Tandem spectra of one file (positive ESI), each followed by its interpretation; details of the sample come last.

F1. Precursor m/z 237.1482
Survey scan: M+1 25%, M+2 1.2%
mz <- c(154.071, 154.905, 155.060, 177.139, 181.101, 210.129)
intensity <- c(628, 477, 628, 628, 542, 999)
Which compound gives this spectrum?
Ion formula probably C14H21O3+. This scan alone may not settle the call. Much of the strong signal is not assigned to this ion. Eluted at 8.4 min. CE 15.

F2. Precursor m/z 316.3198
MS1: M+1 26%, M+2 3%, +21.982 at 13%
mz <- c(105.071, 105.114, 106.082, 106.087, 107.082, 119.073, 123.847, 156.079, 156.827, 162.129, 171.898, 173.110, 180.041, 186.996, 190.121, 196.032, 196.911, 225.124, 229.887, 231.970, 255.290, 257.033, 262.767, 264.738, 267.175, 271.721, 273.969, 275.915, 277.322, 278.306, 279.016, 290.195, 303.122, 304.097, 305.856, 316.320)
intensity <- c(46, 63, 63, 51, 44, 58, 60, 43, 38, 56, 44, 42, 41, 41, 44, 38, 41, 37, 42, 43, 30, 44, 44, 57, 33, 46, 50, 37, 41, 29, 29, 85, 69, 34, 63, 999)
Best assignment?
Ion formula probably C19H42NO2+. This scan alone may not settle the call. Eluted at 7.8 min. CE 15.

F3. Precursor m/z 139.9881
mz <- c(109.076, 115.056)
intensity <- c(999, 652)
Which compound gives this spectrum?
Likely inorganic or metal-containing ion. This scan alone may not settle the call. Eluted at 7.6 min. CE 15.

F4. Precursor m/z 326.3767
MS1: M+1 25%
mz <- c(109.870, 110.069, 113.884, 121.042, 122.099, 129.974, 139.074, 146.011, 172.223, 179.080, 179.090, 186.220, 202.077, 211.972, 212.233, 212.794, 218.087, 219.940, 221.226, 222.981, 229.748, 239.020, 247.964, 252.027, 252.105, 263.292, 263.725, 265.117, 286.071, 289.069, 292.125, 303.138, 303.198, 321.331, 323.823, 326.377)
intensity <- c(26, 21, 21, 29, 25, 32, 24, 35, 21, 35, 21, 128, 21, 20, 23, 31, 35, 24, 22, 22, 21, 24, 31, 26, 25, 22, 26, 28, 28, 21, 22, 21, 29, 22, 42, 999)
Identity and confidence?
Ion formula probably C22H48N+. This scan alone may not settle the call. Eluted at 8.4 min. CE 15.

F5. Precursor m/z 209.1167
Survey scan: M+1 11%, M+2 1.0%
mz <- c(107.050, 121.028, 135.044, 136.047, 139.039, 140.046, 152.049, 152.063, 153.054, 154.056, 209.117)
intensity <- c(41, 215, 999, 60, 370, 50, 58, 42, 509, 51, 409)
annotation <- c("C7H7O+", "C7H5O2+ (loss of C5H12O)", "C8H7O2+ (loss of C4H10O)", NA, "C7H7O3+ (loss of C5H10)", NA, NA, NA, "C8H9O3+ (loss of C4H8)", NA, "precursor")
Which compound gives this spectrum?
Likely formula C12H16O3 ([M+H]+, ion C12H17O3+). Eluted at 7.6 min. CE 15.

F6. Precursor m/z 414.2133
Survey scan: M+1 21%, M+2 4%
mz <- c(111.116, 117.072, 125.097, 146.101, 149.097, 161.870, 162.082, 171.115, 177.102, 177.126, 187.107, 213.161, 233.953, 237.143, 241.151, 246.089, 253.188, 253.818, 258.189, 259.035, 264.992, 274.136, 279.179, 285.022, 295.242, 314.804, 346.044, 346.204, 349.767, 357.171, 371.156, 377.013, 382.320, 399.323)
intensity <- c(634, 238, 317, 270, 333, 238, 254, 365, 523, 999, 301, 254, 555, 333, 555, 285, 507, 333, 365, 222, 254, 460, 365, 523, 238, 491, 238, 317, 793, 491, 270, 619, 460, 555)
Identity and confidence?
Ion formula probably C21H33KN3O3+. Another ion of the same compound would help confirm this. Eluted at 7.7 min. CE 15.

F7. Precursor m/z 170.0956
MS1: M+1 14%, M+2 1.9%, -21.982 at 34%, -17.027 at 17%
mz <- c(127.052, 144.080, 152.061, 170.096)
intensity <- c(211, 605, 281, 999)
annotation <- c(NA, "C10H10N+ (loss of C2H2)", NA, "precursor")
Which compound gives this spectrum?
Ion formula probably C12H12N+. Eluted at 8.1 min. CE 15.

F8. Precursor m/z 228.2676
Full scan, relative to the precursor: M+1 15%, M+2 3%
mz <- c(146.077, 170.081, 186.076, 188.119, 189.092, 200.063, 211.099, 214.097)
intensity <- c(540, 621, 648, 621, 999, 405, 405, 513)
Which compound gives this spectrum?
Ion formula probably C15H34N+. This scan alone may not settle the call. Much of the strong signal is not assigned to this ion. Eluted at 7.7 min. CE 15.

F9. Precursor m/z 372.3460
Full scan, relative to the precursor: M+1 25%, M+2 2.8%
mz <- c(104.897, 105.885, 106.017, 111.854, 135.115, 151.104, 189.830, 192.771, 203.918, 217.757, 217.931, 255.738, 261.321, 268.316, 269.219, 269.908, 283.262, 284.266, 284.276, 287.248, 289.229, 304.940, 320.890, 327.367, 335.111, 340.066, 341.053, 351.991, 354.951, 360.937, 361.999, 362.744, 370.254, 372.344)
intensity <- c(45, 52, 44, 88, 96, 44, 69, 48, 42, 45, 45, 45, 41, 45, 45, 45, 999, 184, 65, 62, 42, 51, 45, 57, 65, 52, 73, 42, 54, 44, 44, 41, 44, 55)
annotation <- c(NA, NA, NA, NA, NA, NA, NA, NA, NA, NA, NA, NA, NA, NA, NA, NA, "C18H35O2+ (loss of C4H11NO)", NA, NA, NA, NA, NA, NA, NA, NA, NA, NA, NA, NA, NA, NA, NA, NA, "precursor")
What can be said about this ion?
Ion formula probably C22H46NO3+. Eluted at 8.4 min. CE 15.

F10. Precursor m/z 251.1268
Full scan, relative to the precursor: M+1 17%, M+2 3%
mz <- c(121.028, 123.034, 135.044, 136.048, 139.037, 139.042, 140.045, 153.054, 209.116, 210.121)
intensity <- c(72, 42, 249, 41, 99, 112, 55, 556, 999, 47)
annotation <- c("C7H5O2+", NA, "C8H7O2+", NA, NA, NA, NA, "C8H9O3+ (loss of C6H10O)", "C12H17O3+ (loss of C2H2O)", NA)
What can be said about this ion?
Ion formula probably C14H19O4+. This scan alone may not settle the call. Eluted at 7.7 min. CE 15.

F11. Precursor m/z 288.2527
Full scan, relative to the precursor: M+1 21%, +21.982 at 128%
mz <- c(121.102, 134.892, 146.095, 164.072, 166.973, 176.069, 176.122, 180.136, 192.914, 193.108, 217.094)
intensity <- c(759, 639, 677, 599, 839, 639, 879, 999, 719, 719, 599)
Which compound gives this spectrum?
Ion formula probably C16H34NO3+. This scan alone may not settle the call. Much of the strong signal is not assigned to this ion. Eluted at 8.1 min. CE 15.

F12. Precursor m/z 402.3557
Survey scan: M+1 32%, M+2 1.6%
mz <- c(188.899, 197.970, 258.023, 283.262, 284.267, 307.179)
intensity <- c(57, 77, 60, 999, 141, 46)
annotation <- c(NA, NA, NA, "C18H35O2+", NA, NA)
Annotation?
[M]+ of C23H48NO4; a weak lead is 2-hexadecanoyloxyethyl-bis(2-hydroxyethyl)-methylazanium, CCCCCCCCCCCCCCCC(=O)OCC[N+](C)(CCO)CCO or something close to it. This scan alone may not settle the call. Eluted at 8.3 min. CE 15.
Structure candidates, most likely first: 2-hexadecanoyloxyethyl-bis(2-hydroxyethyl)-methylazanium, CCCCCCCCCCCCCCCC(=O)OCC[N+](C)(CCO)CCO as [M]+ 64% | 2-[2-[2-(methylamino)ethoxy]ethoxy]ethyl hexadecanoate, CCCCCCCCCCCCCCCC(=O)OCCOCCOCCNC as [M+H]+ 3% | not listed 33%

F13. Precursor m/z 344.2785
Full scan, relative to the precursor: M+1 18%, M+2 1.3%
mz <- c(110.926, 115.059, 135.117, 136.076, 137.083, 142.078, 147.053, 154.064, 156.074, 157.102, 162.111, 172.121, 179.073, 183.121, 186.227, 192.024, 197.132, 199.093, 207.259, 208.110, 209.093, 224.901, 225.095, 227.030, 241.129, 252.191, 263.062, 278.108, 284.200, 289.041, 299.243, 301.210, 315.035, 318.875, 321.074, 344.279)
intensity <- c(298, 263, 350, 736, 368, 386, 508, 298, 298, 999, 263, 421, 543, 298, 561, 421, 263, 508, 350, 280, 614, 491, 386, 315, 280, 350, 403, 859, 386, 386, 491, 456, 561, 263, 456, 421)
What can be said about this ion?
Ion formula probably C19H38NO4+. This scan alone may not settle the call. Much of the strong signal is not assigned to this ion. Eluted at 7.5 min. CE 15.

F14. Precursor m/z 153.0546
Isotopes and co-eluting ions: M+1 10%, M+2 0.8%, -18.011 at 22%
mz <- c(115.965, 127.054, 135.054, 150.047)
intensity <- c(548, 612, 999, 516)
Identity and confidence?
Ion formula probably C8H9O3+. Much of the strong signal is not assigned to this ion. Eluted at 7.7 min. CE 15.

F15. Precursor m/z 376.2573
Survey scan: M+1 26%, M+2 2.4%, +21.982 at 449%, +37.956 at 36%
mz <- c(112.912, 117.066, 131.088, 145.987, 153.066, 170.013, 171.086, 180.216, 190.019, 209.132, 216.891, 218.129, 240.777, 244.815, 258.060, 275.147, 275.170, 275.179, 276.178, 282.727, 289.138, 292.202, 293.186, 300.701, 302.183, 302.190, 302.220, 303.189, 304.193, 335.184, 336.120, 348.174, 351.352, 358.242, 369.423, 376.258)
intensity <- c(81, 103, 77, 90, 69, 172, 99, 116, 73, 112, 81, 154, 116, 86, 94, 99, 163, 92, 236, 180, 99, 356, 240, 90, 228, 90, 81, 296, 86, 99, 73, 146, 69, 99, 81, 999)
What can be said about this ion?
Ion formula C21H34N3O3+; adduct and structure open. This scan alone may not settle the call. Eluted at 7.7 min. CE 15.

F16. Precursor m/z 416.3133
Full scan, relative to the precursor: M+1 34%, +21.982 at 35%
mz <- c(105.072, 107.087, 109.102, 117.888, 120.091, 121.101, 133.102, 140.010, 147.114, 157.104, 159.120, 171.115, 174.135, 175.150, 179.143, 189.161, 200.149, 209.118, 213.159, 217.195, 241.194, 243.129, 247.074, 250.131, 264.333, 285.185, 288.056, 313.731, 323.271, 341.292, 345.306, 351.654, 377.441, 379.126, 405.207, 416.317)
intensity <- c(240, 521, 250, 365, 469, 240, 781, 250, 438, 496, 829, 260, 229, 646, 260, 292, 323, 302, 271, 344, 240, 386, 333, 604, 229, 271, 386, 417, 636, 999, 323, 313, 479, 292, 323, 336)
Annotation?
Ion formula C26H42NO3+; adduct and structure open. This scan alone may not settle the call. Much of the strong signal is not assigned to this ion. Eluted at 7.5 min. CE 15.

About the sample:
MS platform: Waters SYNAPT G2-S
